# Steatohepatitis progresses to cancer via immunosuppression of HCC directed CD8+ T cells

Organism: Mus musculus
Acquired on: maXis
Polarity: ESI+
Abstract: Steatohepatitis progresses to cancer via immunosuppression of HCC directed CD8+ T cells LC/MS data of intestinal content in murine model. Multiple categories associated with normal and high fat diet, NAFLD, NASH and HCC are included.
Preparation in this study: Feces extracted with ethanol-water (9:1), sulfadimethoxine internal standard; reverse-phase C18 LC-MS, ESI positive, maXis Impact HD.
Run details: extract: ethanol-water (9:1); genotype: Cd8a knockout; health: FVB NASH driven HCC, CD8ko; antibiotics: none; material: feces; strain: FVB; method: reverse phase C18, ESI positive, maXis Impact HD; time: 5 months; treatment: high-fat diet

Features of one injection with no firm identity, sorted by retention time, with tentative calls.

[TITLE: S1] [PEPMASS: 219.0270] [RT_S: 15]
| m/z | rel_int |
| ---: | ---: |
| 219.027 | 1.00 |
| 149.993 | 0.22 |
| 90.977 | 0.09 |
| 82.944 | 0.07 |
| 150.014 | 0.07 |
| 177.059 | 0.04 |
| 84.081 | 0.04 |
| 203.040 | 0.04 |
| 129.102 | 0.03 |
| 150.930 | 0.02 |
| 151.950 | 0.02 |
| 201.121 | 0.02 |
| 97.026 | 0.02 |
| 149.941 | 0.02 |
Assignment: Reads as inorganic or metal-containing ion. A better scan would help confirm this.

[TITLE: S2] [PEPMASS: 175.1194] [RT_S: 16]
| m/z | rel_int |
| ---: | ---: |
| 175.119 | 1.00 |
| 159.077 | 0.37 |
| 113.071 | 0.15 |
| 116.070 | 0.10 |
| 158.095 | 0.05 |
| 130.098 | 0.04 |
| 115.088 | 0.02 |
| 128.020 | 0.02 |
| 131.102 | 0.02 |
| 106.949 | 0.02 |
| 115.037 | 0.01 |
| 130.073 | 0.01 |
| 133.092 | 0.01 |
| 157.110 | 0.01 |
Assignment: The ion is C6H15N4O2+.

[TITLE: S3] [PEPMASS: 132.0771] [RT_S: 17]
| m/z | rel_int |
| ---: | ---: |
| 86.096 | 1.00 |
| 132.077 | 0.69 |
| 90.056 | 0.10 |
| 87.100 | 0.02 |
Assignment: The ion is C4H10N3O2+.

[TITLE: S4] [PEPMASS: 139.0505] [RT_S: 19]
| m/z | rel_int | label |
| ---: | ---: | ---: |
| 139.050 | 1.00 |  |
| 121.039 | 0.25 | C6H5N2O+ (H2O lost) |
| 95.060 | 0.03 | C5H7N2+ (CO2 lost) |
| 122.040 | 0.01 |  |
| 93.044 | 0.01 | C5H5N2+ (CH2O2 lost) |
| 137.044 | 0.01 |  |
| 116.071 | 0.01 |  |
| 121.073 | 0.01 |  |
| 123.055 | 0.01 |  |
| 130.086 | 0.01 |  |
| 134.995 | 0.01 |  |
Assignment: [M+H]+ of C6H6N2O2, probably Urocanic acid, O=C(O)C=Cc1cnc[nH]1.
Possible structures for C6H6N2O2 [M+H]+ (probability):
  Urocanic acid, O=C(O)C=Cc1cnc[nH]1 79%
  none of these 21%

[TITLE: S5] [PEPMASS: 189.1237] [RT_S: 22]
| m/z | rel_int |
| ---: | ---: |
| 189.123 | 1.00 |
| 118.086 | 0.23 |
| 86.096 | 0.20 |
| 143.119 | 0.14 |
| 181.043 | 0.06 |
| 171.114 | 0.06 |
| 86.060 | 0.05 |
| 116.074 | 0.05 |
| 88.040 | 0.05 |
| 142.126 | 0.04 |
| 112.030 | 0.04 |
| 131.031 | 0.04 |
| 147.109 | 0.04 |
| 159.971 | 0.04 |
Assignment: C8H17N2O3+; most likely C8H16N2O3 as [M+H]+. No structure assigned.

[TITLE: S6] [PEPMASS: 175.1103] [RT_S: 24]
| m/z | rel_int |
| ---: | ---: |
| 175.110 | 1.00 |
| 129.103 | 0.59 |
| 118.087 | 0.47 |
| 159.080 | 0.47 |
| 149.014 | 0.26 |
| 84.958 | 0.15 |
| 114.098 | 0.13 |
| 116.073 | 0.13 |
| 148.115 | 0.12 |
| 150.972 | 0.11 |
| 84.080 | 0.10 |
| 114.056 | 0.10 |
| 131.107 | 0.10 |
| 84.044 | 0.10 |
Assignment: Low-mass fragments fit 118.087 C5H12NO2+, 114.056 C5H8NO2+.

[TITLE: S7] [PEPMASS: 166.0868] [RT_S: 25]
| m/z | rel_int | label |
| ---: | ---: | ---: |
| 120.081 | 1.00 | C8H10N+ phenylalanine immonium |
| 166.087 | 0.63 | C9H12NO2+ (precursor) |
| 123.044 | 0.11 | C7H7O2+ (C2H5N lost) |
| 121.084 | 0.10 |  |
| 147.043 | 0.08 |  |
| 84.960 | 0.07 |  |
| 144.000 | 0.06 |  |
| 107.049 | 0.04 |  |
| 125.985 | 0.03 |  |
| 119.050 | 0.03 |  |
| 149.059 | 0.03 |  |
Assignment: [M+H]+ of C9H11NO2, probably Phenylalanine, NC(Cc1ccccc1)C(=O)O. Class: Carboxylic acids and derivatives.
Possible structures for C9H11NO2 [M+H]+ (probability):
  Phenylalanine, NC(Cc1ccccc1)C(=O)O 89%
  none of these 11%

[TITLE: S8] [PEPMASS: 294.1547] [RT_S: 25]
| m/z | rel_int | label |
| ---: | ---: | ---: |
| 276.147 | 1.00 | C12H22NO6+ (H2O lost) |
| 258.131 | 0.22 |  |
| 230.136 | 0.21 |  |
| 294.155 | 0.20 | C12H24NO7+ (precursor) |
| 159.029 | 0.18 | C6H7O5+ (C6H17NO2 lost) |
| 161.071 | 0.14 |  |
| 277.145 | 0.11 |  |
| 132.100 | 0.10 |  |
| 144.102 | 0.08 | C7H14NO2+ (C5H10O5 lost) |
| 278.130 | 0.07 |  |
| 259.138 | 0.07 |  |
| 88.037 | 0.07 |  |
| 292.206 | 0.07 |  |
| 248.151 | 0.07 | C11H22NO5+ (CH2O2 lost) |
Assignment: C12H24NO7+; most likely C12H23NO7 as [M+H]+. No structure assigned.

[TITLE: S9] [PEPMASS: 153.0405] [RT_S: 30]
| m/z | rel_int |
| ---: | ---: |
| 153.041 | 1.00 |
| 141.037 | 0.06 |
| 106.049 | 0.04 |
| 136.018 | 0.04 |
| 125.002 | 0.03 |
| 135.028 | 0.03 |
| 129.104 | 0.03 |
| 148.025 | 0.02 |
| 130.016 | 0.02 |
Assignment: Tentative composition C5H5N4O2+.

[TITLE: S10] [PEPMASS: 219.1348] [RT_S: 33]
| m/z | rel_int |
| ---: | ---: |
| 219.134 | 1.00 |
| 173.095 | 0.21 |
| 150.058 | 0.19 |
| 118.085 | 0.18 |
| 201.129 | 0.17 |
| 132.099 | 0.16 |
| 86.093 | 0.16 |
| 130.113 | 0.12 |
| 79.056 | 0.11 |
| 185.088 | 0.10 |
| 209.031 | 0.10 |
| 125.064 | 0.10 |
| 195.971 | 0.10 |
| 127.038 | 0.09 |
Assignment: Tentative composition C9H19N2O4+. A better scan would help confirm this. Much of the strong signal is not assigned to this ion.

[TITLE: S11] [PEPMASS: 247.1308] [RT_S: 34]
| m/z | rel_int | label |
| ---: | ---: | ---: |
| 229.120 | 1.00 | C10H17N2O4+ (H2O lost) |
| 118.087 | 0.32 | C5H12NO2+ (C5H7NO3 lost) |
| 86.096 | 0.31 | C5H12N+ (C5H7NO5 lost) |
| 183.114 | 0.24 | C9H15N2O2+ (CH2O2 + H2O lost) |
| 247.129 | 0.18 | C10H19N2O5+ (precursor) |
| 87.059 | 0.16 |  |
| 175.114 | 0.16 |  |
| 228.126 | 0.14 |  |
| 101.070 | 0.13 | C4H9N2O+ (C6H10O4 lost) |
| 144.982 | 0.12 |  |
| 76.038 | 0.10 |  |
| 143.119 | 0.10 | C7H15N2O+ (C3H4O4 lost) |
| 132.100 | 0.09 |  |
| 200.130 | 0.09 |  |
Assignment: C10H19N2O5+; most likely C10H18N2O5 as [M+H]+. No structure assigned. A better scan would help confirm this.
Possible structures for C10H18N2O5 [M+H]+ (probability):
  Ile-Asp, CCC(C)C(N)C(=O)NC(CC(=O)O)C(=O)O 15%
  Leu-Asp, CC(C)CC(N)C(=O)NC(CC(=O)O)C(=O)O 5%
  beta-Aspartylleucine, CC(C)CC(NC(=O)CC(N)C(=O)O)C(=O)O 3%
  none of these 77%

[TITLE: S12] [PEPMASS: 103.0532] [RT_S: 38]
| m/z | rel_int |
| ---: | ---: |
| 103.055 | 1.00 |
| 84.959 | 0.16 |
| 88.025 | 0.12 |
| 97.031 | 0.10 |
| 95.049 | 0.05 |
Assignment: The ion is C8H7+. A better scan would help confirm this.

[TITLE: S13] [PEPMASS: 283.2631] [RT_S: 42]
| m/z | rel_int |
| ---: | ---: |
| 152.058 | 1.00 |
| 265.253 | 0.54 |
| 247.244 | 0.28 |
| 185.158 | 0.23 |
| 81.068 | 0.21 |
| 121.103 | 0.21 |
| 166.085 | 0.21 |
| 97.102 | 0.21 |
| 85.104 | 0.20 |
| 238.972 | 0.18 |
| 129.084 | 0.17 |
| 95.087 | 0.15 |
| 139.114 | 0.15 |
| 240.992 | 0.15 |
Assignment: Neutral losses: H2O to 265.253. Low-mass fragments fit 97.102 C7H13+, 95.087 C7H11+.

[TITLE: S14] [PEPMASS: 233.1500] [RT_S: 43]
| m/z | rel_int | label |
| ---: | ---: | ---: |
| 86.096 | 1.00 | C5H12N+ (C5H9NO4 lost) |
| 233.151 | 0.90 | C10H21N2O4+ (precursor) |
| 215.134 | 0.16 |  |
| 143.016 | 0.10 |  |
| 171.066 | 0.10 |  |
| 173.077 | 0.10 |  |
| 95.082 | 0.09 |  |
| 173.130 | 0.09 | C8H17N2O2+ (C2H4O2 lost) |
| 205.040 | 0.09 |  |
| 120.066 | 0.08 | C4H10NO3+ (C6H11NO lost) |
| 157.037 | 0.08 |  |
| 118.076 | 0.08 |  |
| 83.058 | 0.08 |  |
| 100.996 | 0.08 |  |
Assignment: C10H21N2O4+; most likely C10H20N2O4 as [M+H]+. No structure assigned.

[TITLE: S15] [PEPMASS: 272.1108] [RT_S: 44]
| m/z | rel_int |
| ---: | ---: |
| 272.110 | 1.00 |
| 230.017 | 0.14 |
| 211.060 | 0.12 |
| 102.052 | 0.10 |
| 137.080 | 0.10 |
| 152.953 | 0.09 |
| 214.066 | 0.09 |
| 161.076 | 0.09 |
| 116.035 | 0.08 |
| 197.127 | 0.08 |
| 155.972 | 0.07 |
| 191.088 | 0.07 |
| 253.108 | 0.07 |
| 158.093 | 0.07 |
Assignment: Tentative composition C10H19NNaO6+. This ion alone may not settle the call.

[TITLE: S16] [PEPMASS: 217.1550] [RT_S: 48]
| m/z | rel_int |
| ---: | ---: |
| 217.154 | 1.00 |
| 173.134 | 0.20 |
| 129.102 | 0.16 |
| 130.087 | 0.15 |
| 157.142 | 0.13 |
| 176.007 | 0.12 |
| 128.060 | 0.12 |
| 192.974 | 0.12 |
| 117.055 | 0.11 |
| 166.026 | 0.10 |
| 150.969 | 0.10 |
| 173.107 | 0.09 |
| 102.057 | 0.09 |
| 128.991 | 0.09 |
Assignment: Tentative composition C10H21N2O3+. A better scan would help confirm this.

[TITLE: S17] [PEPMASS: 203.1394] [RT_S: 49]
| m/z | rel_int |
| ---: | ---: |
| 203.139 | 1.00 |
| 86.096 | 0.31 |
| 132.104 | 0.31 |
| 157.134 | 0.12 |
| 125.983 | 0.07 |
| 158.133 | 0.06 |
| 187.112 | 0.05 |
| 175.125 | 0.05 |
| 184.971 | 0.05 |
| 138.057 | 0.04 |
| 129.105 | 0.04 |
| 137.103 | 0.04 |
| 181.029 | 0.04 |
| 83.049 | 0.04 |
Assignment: C9H19N2O3+; most likely C9H18N2O3 as [M+H]+. No structure assigned.

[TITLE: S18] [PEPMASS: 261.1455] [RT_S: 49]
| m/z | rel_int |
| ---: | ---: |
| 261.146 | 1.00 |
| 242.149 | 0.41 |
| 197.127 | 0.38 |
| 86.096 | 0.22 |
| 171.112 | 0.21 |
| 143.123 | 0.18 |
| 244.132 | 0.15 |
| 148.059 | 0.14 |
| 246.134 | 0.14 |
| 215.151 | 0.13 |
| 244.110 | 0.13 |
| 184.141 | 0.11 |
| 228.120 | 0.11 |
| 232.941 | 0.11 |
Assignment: Tentative composition C11H21N2O5+. A better scan would help confirm this.

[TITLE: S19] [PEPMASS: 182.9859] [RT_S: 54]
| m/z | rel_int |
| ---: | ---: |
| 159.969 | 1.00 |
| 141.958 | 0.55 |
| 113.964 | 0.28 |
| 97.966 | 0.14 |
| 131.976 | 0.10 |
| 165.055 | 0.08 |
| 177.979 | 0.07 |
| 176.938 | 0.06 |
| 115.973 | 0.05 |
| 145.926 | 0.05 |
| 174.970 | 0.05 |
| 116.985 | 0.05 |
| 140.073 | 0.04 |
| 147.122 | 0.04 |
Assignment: Reads as inorganic or metal-containing ion.

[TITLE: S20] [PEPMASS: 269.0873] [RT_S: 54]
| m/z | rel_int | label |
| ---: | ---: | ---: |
| 137.047 | 1.00 |  |
| 152.056 | 0.42 | C4H10NO5+ (C6H3N3 lost) |
| 136.064 | 0.23 |  |
| 182.081 | 0.16 | C9H12NO3+ (CHN3O2 lost) |
| 166.086 | 0.10 | C9H12NO2+ (CHN3O3 lost) |
| 232.067 | 0.07 |  |
| 131.000 | 0.06 |  |
| 138.046 | 0.06 |  |
| 165.044 | 0.06 |  |
| 127.075 | 0.06 | C7H11O2+ (C3H2N4O3 lost) |
| 135.030 | 0.06 |  |
| 104.107 | 0.05 |  |
| 175.086 | 0.05 |  |
| 181.030 | 0.04 |  |
Assignment: Tentatively Inosine, O=c1nc[nH]c2c1ncn2C1OC(CO)C(O)C1O (C10H12N4O5, [M+H]+).
Possible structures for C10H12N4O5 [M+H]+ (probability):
  Inosine, O=c1nc[nH]c2c1ncn2C1OC(CO)C(O)C1O 69%
  Allopurinol riboside, OCC1OC(n2ncc3c(O)ncnc32)C(O)C1O 11%
  none of these 20%

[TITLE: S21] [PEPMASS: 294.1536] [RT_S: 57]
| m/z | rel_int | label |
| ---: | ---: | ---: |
| 276.144 | 1.00 | C12H22NO6+ (H2O lost) |
| 294.157 | 0.30 | C12H24NO7+ (precursor) |
| 230.138 | 0.18 | C11H20NO4+ (CH2O2 + H2O lost) |
| 258.134 | 0.17 | C12H20NO5+ (2 H2O lost) |
| 144.102 | 0.17 | C7H14NO2+ (C5H10O5 lost) |
| 129.104 | 0.13 |  |
| 86.096 | 0.12 | C5H12N+ |
| 120.080 | 0.10 | C8H10N+ (C4H14O7 lost) |
| 138.057 | 0.10 |  |
| 169.069 | 0.09 |  |
| 131.004 | 0.08 |  |
| 112.038 | 0.08 | C5H6NO2+ (C7H18O5 lost) |
| 279.095 | 0.07 |  |
| 244.119 | 0.07 | C11H18NO5+ (CH6O2 lost) |
Assignment: C12H24NO7+; most likely C12H23NO7 as [M+H]+. No structure assigned. A better scan would help confirm this.

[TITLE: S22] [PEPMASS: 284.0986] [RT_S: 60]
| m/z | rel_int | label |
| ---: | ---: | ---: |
| 152.058 | 1.00 |  |
| 265.254 | 0.17 |  |
| 247.245 | 0.15 |  |
| 83.085 | 0.12 | C6H11+ |
| 135.117 | 0.09 |  |
| 153.058 | 0.08 |  |
| 223.202 | 0.08 |  |
| 284.099 | 0.07 | C10H14N5O5+ (precursor) |
| 135.033 | 0.07 |  |
| 111.118 | 0.06 |  |
| 163.145 | 0.06 |  |
| 125.100 | 0.06 |  |
| 129.104 | 0.06 |  |
| 154.048 | 0.06 |  |
Assignment: C10H14N5O5+; most likely C10H13N5O5 as [M+H]+. No structure assigned.

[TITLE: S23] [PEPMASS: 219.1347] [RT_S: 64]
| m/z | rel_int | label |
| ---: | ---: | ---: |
| 219.135 | 1.00 | C9H19N2O4+ (precursor) |
| 173.128 | 0.28 | C8H17N2O2+ (CH2O2 lost) |
| 132.102 | 0.21 | C6H14NO2+ (C3H5NO2 lost) |
| 86.096 | 0.08 | C5H12N+ (C4H7NO4 lost) |
| 201.124 | 0.08 | C9H17N2O3+ (H2O lost) |
| 174.134 | 0.04 |  |
| 200.974 | 0.04 |  |
| 136.082 | 0.04 |  |
| 210.074 | 0.03 |  |
| 194.940 | 0.03 |  |
| 128.105 | 0.02 |  |
| 177.013 | 0.02 |  |
| 173.027 | 0.02 |  |
| 174.061 | 0.02 |  |
Assignment: Tentatively Serylleucine, CC(C)CC(NC(=O)C(N)CO)C(=O)O or a related isomer (C9H18N2O4, [M+H]+). Class: Carboxylic acids and derivatives.
Possible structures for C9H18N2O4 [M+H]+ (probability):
  Serylleucine, CC(C)CC(NC(=O)C(N)CO)C(=O)O 32%
  CC(C)CC(NC(=O)C(O)CN)C(=O)O 17%
  none of these 51%

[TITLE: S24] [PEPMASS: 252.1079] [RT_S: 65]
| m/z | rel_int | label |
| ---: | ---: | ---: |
| 136.062 | 1.00 | C5H6N5+ (C5H8O3 lost) |
| 137.051 | 0.38 |  |
| 252.111 | 0.22 | C10H14N5O3+ (precursor) |
| 120.082 | 0.22 | C8H10N+ (C2H4N4O3 lost) |
| 241.111 | 0.13 |  |
| 204.125 | 0.12 |  |
| 222.123 | 0.12 |  |
| 165.046 | 0.11 |  |
| 207.099 | 0.10 |  |
| 177.089 | 0.10 |  |
| 182.074 | 0.09 |  |
| 205.036 | 0.09 |  |
| 103.924 | 0.09 |  |
| 127.088 | 0.09 |  |
Assignment: C10H14N5O3+; most likely C10H13N5O3 as [M+H]+. No structure assigned. A better scan would help confirm this.
Possible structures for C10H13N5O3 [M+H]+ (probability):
  Deoxyadenosine, Nc1ncnc2c1ncn2C1CC(O)C(CO)O1 10%
  cordycepin, Nc1ncnc2c1ncn2C1OC(CO)CC1O 8%
  Oxetanocin A, Nc1ncnc2c1ncn2C1OC(CO)C1CO 7%
  Nc1ncnc2c1ncn2C1OCC(CO)C1O 3%
  none of these 72%

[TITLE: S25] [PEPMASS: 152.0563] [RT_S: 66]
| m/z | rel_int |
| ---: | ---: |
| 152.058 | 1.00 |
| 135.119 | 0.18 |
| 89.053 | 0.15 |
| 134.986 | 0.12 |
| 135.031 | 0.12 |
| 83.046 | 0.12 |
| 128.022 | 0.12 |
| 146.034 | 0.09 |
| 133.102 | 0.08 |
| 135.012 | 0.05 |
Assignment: The ion is C5H6N5O+. A better scan would help confirm this.

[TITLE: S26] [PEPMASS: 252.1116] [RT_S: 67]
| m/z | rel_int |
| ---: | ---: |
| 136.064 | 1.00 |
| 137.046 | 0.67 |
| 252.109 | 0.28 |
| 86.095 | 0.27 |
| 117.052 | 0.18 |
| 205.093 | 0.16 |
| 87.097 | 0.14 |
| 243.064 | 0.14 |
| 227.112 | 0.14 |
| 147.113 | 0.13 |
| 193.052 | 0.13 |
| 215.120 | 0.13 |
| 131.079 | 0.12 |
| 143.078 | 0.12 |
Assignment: Low-mass fragments fit 147.113 C6H15N2O2+.

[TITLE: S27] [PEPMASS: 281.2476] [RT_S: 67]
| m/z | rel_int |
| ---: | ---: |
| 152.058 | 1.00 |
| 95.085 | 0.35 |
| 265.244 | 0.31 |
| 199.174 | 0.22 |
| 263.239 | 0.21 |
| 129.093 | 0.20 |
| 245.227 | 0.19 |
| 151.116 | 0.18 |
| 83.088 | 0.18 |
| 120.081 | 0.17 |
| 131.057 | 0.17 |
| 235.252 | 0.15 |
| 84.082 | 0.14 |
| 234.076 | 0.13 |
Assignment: Neutral losses: H2O to 263.239, 2 H2O to 245.227.

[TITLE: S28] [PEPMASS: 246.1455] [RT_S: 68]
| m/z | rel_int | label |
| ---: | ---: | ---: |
| 246.145 | 1.00 | C10H20N3O4+ (precursor) |
| 187.108 | 0.79 | C8H15N2O3+ (C2H5NO lost) |
| 229.119 | 0.72 | C10H17N2O4+ (NH3 lost) |
| 166.089 | 0.67 |  |
| 200.138 | 0.60 | C9H18N3O2+ (CH2O2 lost) |
| 141.103 | 0.48 | C7H13N2O+ (C3H7NO3 lost) |
| 118.088 | 0.44 |  |
| 132.103 | 0.38 | C6H14NO2+ (C4H6N2O2 lost) |
| 175.108 | 0.33 | C7H15N2O3+ (C3H5NO lost) |
| 212.095 | 0.31 |  |
| 228.126 | 0.27 |  |
| 201.127 | 0.19 |  |
| 97.006 | 0.18 |  |
| 184.100 | 0.18 |  |
Assignment: Tentatively Asparaginyl-Isoleucine, CCC(C)C(NC(=O)C(N)CC(N)=O)C(=O)O or a related isomer (C10H19N3O4, [M+H]+).
Possible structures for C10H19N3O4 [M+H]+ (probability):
  Asparaginyl-Isoleucine, CCC(C)C(NC(=O)C(N)CC(N)=O)C(=O)O 60%
  Asn-Leu, CC(C)CC(NC(=O)C(N)CC(N)=O)C(=O)O 7%
  none of these 33%

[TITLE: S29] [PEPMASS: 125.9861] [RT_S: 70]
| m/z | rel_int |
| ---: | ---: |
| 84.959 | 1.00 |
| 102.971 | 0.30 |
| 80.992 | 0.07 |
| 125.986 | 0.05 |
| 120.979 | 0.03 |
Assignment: Reads as calcium adduct ion (CaC3H4NO2+).
